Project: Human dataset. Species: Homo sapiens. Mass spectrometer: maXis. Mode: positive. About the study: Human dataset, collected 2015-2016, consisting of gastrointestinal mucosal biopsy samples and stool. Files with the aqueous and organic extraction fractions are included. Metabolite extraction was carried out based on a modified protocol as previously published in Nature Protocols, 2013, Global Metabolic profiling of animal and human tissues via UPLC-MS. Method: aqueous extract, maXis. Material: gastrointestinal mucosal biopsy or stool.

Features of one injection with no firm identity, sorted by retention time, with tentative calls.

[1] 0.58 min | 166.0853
(61.8892 : 4), (63.0045 : 4), (88.8610 : 3), (91.0517 : 13), (93.0672 : 5), (94.0656 : 3), (102.0452 : 7), (103.0537 : 89) "C8H7+", (104.0565 : 16), (107.0516 : 3), (114.1564 : 3), (118.0632 : 4), (119.0721 : 4), (119.9541 : 3), (120.0790 : 100) "C8H10N+", (121.0809 : 22), (122.0775 : 3), (126.9683 : 3), (131.0524 : 4), (149.0596 : 3), (149.9627 : 6), (164.1095 : 4)
Annotation: Likely formula C9H11NO2 ([M+H]+, ion C9H12NO2+). This scan alone may not settle the call. Estimated probability 0.73.

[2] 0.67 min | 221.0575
(107.0593 : 34) "C6H7N2+", (108.0670 : 100), (109.0697 : 11), (117.0717 : 6), (120.0805 : 12) "C8H10N+", (137.0614 : 6), (144.0675 : 7), (149.0228 : 28), (158.0682 : 10), (159.0797 : 10), (160.0135 : 6), (160.0886 : 6), (169.0623 : 14), (170.0676 : 13), (170.9120 : 12), (184.0747 : 6), (185.0811 : 84) "C10H9N4+", (186.0886 : 82), (187.0922 : 20), (204.9472 : 6), (219.0402 : 13), (221.0575 : 37) "precursor"
Annotation: Likely formula C10H9ClN4 ([M+H]+, ion C10H10ClN4+). Estimated probability 0.78.
Possible structures for C10H9ClN4 [M+H]+ (probability): 4-N-(6-chloropyridazin-3-yl)benzene-1,4-diamine, Nc1ccc(Nc2ccc(Cl)nn2)cc1 (0.22); other (0.78)

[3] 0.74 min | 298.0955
(94.0386 : 3), (107.0591 : 20) "C6H7N2+", (108.0667 : 19), (119.0327 : 3), (128.9673 : 3), (136.0601 : 64) "C5H6N5+", (137.0638 : 13), (141.0441 : 3), (148.0578 : 5), (158.0681 : 5), (159.0769 : 9), (168.0522 : 10), (168.0864 : 3), (169.0608 : 12) "C7H9N2O3+", (170.0695 : 5), (185.0805 : 44) "C10H9N4+", (186.0884 : 100), (187.1136 : 3), (204.0300 : 15), (219.0424 : 14), (220.0496 : 3), (221.0568 : 70)
Annotation: Ion formula probably C11H16N5O3S+. This scan alone may not settle the call. Estimated probability 0.69.

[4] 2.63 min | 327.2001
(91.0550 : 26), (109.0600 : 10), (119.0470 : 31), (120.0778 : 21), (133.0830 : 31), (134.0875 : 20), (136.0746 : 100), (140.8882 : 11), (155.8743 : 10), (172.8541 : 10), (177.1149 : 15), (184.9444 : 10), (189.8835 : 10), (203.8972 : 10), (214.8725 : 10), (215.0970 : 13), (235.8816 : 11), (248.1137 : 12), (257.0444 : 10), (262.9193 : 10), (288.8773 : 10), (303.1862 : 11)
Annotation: Ion formula probably C14H31O8+. This scan alone may not settle the call. Much of the strong signal is not assigned to this ion.

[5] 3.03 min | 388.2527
(65.9799 : 6), (89.0560 : 6), (102.0380 : 8), (127.0872 : 6), (132.9253 : 6), (133.0850 : 100) "C6H13O3+", (134.0899 : 10), (151.0975 : 7), (157.9893 : 7), (163.0302 : 6), (175.0992 : 15), (177.1101 : 96) "C8H17O4+", (183.0779 : 9) "C13H11O+", (205.0878 : 14), (206.0905 : 7), (219.7869 : 7), (221.1348 : 13), (239.1486 : 12) "C10H23O6+", (265.1743 : 6), (327.2006 : 17) "C14H31O8+", (371.2249 : 49) "C16H35O9+", (372.2264 : 6)
Annotation: Likely Octaethylene glycol, OCCOCCOCCOCCOCCOCCOCCOCCO (C16H34O9, [M+NH4]+). Estimated probability 0.84.
Possible structures for C16H34O9 [M+NH4]+ (probability): Octaethylene glycol, OCCOCCOCCOCCOCCOCCOCCOCCO (0.84); other (0.16)

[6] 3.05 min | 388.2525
(115.9625 : 13), (116.0717 : 6), (116.9663 : 6), (133.0847 : 100) "C6H13O3+", (134.0889 : 5), (136.9710 : 6) "C2HO7+", (148.0822 : 6), (167.1215 : 5), (177.1102 : 68) "C8H17O4+", (178.1147 : 13), (184.8336 : 5), (195.1170 : 11) "C15H15+", (208.9407 : 7), (221.1376 : 7), (246.0952 : 6), (254.1842 : 6), (277.0932 : 9), (292.6976 : 6), (327.1984 : 7) "C14H31O8+", (346.9908 : 6), (371.2296 : 21), (372.2226 : 9) "C15H34NO9+"
Annotation: Likely Octaethylene glycol, OCCOCCOCCOCCOCCOCCOCCOCCO (C16H34O9, [M+NH4]+). Estimated probability 0.81.
Possible structures for C16H34O9 [M+NH4]+ (probability): Octaethylene glycol, OCCOCCOCCOCCOCCOCCOCCOCCO (0.81); other (0.19)

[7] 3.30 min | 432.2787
(89.0588 : 9) "C4H9O2+", (117.0889 : 6) "C6H13O2+", (131.0700 : 11) "C6H11O3+", (133.0851 : 100) "C6H13O3+", (134.0888 : 14), (162.9158 : 7), (175.0942 : 6) "C8H15O4+", (177.1104 : 74) "C8H17O4+", (178.1119 : 7), (178.1416 : 4), (181.7923 : 4), (195.1264 : 5), (221.1336 : 12), (227.0998 : 5), (239.1480 : 10) "C10H23O6+", (283.1747 : 6) "C12H27O7+", (309.1440 : 5), (309.1846 : 6), (327.1980 : 5) "C14H31O8+", (371.2251 : 10) "C16H35O9+", (415.2505 : 24) "C18H39O10+", (416.2509 : 5)
Annotation: Likely Nonaethylene glycol, OCCOCCOCCOCCOCCOCCOCCOCCOCCO (C18H38O10, [M+NH4]+). Estimated probability 0.75.
Possible structures for C18H38O10 [M+NH4]+ (probability): Nonaethylene glycol, OCCOCCOCCOCCOCCOCCOCCOCCOCCO (0.75); other (0.25)

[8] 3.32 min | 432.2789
(89.0616 : 10), (107.0515 : 10), (113.0737 : 10), (129.1006 : 18), (133.0847 : 100) "C6H13O3+", (134.0874 : 10), (156.0058 : 10), (158.9292 : 10), (177.1108 : 39) "C8H17O4+", (205.0340 : 13) "C7H9O7+", (227.0990 : 11), (228.8698 : 10), (237.1226 : 9), (254.1586 : 10) "C10H24NO6+", (264.1292 : 10), (283.1782 : 10), (297.0289 : 11), (298.9505 : 10), (299.0914 : 10), (337.2097 : 10), (354.8100 : 10), (415.2567 : 20)
Annotation: Ion formula probably C18H42NO10+. Estimated probability 0.53.

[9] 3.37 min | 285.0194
(92.0487 : 23) "C6H6N+", (93.0500 : 3), (108.0432 : 100) "C6H6NO+", (109.0468 : 8), (130.0143 : 17), (132.0113 : 3), (156.0098 : 100) "C6H6NO2S+", (157.0136 : 9), (158.0039 : 5), (184.0771 : 4), (219.0416 : 2)
Annotation: Likely Sulfachloropyridazine, Nc1ccc(S(=O)(=O)Nc2ccc(Cl)nn2)cc1 (C10H9ClN4O2S, [M+H]+). Estimated probability 0.77.
Possible structures for C10H9ClN4O2S [M+H]+ (probability): Sulfachloropyridazine, Nc1ccc(S(=O)(=O)Nc2ccc(Cl)nn2)cc1 (0.77); Sulfaclozine, Nc1ccc(S(=O)(=O)Nc2cncc(Cl)n2)cc1 (0.04); other (0.19)

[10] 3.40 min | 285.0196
(92.0487 : 17) "C6H6N+", (108.0435 : 100) "C6H6NO+", (109.0462 : 7), (130.0152 : 15) "C4H5ClN3+", (132.0120 : 3), (156.0102 : 78) "C6H6NO2S+", (157.0122 : 6), (158.0052 : 4)
Annotation: Likely Sulfachloropyridazine, Nc1ccc(S(=O)(=O)Nc2ccc(Cl)nn2)cc1 (C10H9ClN4O2S, [M+H]+). Class: Benzene and substituted derivatives. Estimated probability 0.78.
Possible structures for C10H9ClN4O2S [M+H]+ (probability): Sulfachloropyridazine, Nc1ccc(S(=O)(=O)Nc2ccc(Cl)nn2)cc1 (0.78); Sulfaclozine, Nc1ccc(S(=O)(=O)Nc2cncc(Cl)n2)cc1 (0.04); other (0.18)

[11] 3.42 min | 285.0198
(92.0491 : 17) "C6H6N+", (108.0435 : 100) "C6H6NO+", (109.0471 : 6), (130.0156 : 13) "C4H5ClN3+", (132.0129 : 5), (156.0101 : 87) "C6H6NO2S+", (157.0124 : 7), (158.0087 : 4)
Annotation: Likely Sulfachloropyridazine, Nc1ccc(S(=O)(=O)Nc2ccc(Cl)nn2)cc1 (C10H9ClN4O2S, [M+H]+). Estimated probability 0.78.
Possible structures for C10H9ClN4O2S [M+H]+ (probability): Sulfachloropyridazine, Nc1ccc(S(=O)(=O)Nc2ccc(Cl)nn2)cc1 (0.78); Sulfaclozine, Nc1ccc(S(=O)(=O)Nc2cncc(Cl)n2)cc1 (0.04); other (0.18)

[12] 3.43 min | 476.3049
(89.0563 : 11), (133.0845 : 100) "C6H13O3+", (134.0811 : 11), (140.0988 : 12), (156.0048 : 19), (175.0951 : 16) "C8H15O4+", (177.1099 : 92) "C8H17O4+", (221.1343 : 16), (239.1440 : 19), (240.1348 : 14) "C16H18NO+", (255.0751 : 12), (318.7767 : 13), (322.9656 : 17), (324.9805 : 11), (339.2162 : 10), (342.9761 : 16), (358.9843 : 20), (360.9855 : 16), (374.9485 : 11), (415.2588 : 12), (459.2769 : 27) "C20H43O11+", (472.1777 : 11)
Annotation: Likely decaethylene glycol, OCCOCCOCCOCCOCCOCCOCCOCCOCCOCCO (C20H42O11, [M+NH4]+). Class: Organooxygen compounds. Estimated probability 0.85.
Possible structures for C20H42O11 [M+NH4]+ (probability): decaethylene glycol, OCCOCCOCCOCCOCCOCCOCCOCCOCCOCCO (0.85); other (0.15)

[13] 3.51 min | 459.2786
(70.8810 : 6), (120.0796 : 6), (130.0305 : 6), (131.0693 : 13) "C6H11O3+", (133.0849 : 100) "C6H13O3+", (134.0893 : 14), (156.0096 : 5), (171.0684 : 5), (173.0762 : 6), (177.1101 : 43) "C8H17O4+", (178.1117 : 9), (213.0841 : 5), (221.1369 : 9) "C10H21O5+", (279.1391 : 6), (279.7539 : 6), (283.1631 : 6), (303.1824 : 6), (326.1479 : 6), (330.9869 : 7), (340.9750 : 11), (380.9220 : 5), (459.2829 : 8)
Annotation: Likely decaethylene glycol, OCCOCCOCCOCCOCCOCCOCCOCCOCCOCCO (C20H42O11, [M+H]+). Class: Organooxygen compounds. Estimated probability 0.81.
Possible structures for C20H42O11 [M+H]+ (probability): decaethylene glycol, OCCOCCOCCOCCOCCOCCOCCOCCOCCOCCO (0.81); other (0.19)

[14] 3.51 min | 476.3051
(89.0657 : 8), (131.0705 : 10) "C6H11O3+", (133.0855 : 100) "C6H13O3+", (134.0876 : 6), (156.0091 : 7), (175.0945 : 7) "C8H15O4+", (177.1106 : 68) "C8H17O4+", (178.1157 : 14), (182.9573 : 5), (192.0810 : 5) "C14H10N+", (221.1374 : 14) "C10H21O5+", (265.1601 : 10), (283.1757 : 5), (327.2025 : 9), (340.9776 : 8), (371.2177 : 5), (376.9917 : 11), (415.2480 : 9) "C18H39O10+", (419.2317 : 5), (459.2794 : 16) "C20H43O11+", (460.2788 : 5), (472.6704 : 5)
Annotation: Likely decaethylene glycol, OCCOCCOCCOCCOCCOCCOCCOCCOCCOCCO (C20H42O11, [M+NH4]+). Estimated probability 0.72.
Possible structures for C20H42O11 [M+NH4]+ (probability): decaethylene glycol, OCCOCCOCCOCCOCCOCCOCCOCCOCCOCCO (0.72); other (0.28)

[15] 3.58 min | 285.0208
(92.0490 : 15) "C6H6N+", (108.0440 : 100) "C6H6NO+", (109.0468 : 5), (130.0158 : 14) "C4H5ClN3+", (132.0134 : 3), (156.0106 : 60) "C6H6NO2S+", (157.0132 : 4)
Annotation: Likely Sulfachloropyridazine, Nc1ccc(S(=O)(=O)Nc2ccc(Cl)nn2)cc1 (C10H9ClN4O2S, [M+H]+). Class: Benzene and substituted derivatives. Estimated probability 0.77.
Possible structures for C10H9ClN4O2S [M+H]+ (probability): Sulfachloropyridazine, Nc1ccc(S(=O)(=O)Nc2ccc(Cl)nn2)cc1 (0.77); Sulfaclozine, Nc1ccc(S(=O)(=O)Nc2cncc(Cl)n2)cc1 (0.04); other (0.19)

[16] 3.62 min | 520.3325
(89.0599 : 7) "C4H9O2+", (110.0645 : 7), (122.8388 : 7), (133.0845 : 100) "C6H13O3+", (134.0894 : 8), (169.1322 : 7), (175.0964 : 8) "C8H15O4+", (177.1114 : 47) "C8H17O4+", (214.1160 : 7), (237.0191 : 8), (237.0854 : 7), (240.1293 : 12), (309.1906 : 12), (322.9775 : 7), (329.1891 : 7), (340.9802 : 8), (341.2359 : 7), (376.9973 : 9), (415.2469 : 10), (489.7161 : 7), (503.3015 : 8) "C22H47O12+", (504.3046 : 14)
Annotation: Likely undecaethylene glycol, OCCOCCOCCOCCOCCOCCOCCOCCOCCOCCOCCO (C22H46O12, [M+NH4]+). This scan alone may not settle the call. Estimated probability 0.79.
Possible structures for C22H46O12 [M+NH4]+ (probability): undecaethylene glycol, OCCOCCOCCOCCOCCOCCOCCOCCOCCOCCOCCO (0.79); other (0.21)

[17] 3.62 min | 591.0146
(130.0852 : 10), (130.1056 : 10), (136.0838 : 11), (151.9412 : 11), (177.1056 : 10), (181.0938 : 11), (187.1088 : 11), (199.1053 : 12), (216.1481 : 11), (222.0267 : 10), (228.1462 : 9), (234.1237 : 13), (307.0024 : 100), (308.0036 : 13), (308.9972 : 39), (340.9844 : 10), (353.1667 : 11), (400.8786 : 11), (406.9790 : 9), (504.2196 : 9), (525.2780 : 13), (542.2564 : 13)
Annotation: The ion is C20H18Cl2N8NaO4S2+. This scan alone may not settle the call.

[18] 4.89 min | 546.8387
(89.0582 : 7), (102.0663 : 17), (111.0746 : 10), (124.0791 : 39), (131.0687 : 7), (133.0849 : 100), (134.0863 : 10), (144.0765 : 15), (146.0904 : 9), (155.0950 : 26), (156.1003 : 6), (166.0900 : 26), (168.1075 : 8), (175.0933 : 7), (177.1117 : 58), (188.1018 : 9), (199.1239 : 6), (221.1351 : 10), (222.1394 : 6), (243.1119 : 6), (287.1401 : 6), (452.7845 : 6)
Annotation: Small ions: 146.0904 C5H12N3O2+, 89.0582 C4H9O2+.

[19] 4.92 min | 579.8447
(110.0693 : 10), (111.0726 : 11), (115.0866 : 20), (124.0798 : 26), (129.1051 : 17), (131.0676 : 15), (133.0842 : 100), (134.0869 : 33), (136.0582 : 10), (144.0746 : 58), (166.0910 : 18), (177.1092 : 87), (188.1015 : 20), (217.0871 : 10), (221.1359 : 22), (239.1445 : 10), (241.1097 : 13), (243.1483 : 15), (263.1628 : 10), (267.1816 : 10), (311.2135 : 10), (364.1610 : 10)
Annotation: Small ions: 144.0746 C5H10N3O2+, 115.0866 C5H11N2O+.

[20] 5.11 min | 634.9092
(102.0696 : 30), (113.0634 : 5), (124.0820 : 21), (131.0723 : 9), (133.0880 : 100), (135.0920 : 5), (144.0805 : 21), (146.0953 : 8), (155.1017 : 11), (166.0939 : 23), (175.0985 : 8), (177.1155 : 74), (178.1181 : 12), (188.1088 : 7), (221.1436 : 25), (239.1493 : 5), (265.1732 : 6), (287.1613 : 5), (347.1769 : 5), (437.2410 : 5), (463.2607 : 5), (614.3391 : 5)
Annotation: Small ions: 146.0953 C10H12N+, 144.0805 C10H10N+.

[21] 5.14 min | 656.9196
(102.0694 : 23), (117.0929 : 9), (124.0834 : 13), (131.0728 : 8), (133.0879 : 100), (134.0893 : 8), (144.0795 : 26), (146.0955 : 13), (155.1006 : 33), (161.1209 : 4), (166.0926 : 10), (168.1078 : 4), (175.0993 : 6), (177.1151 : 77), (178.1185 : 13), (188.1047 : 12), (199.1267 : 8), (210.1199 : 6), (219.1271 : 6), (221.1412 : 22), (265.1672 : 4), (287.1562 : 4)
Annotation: Small ions: 146.0955 C10H12N+, 144.0795 C10H10N+.

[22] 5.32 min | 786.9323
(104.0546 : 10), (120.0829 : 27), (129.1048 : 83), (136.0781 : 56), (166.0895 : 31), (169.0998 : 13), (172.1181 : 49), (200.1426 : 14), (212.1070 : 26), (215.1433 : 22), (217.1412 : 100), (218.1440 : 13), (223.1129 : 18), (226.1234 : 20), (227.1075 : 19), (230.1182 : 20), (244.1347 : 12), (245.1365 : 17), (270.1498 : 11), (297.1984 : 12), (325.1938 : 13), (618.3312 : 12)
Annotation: Small ions: 169.0998 C13H13+.
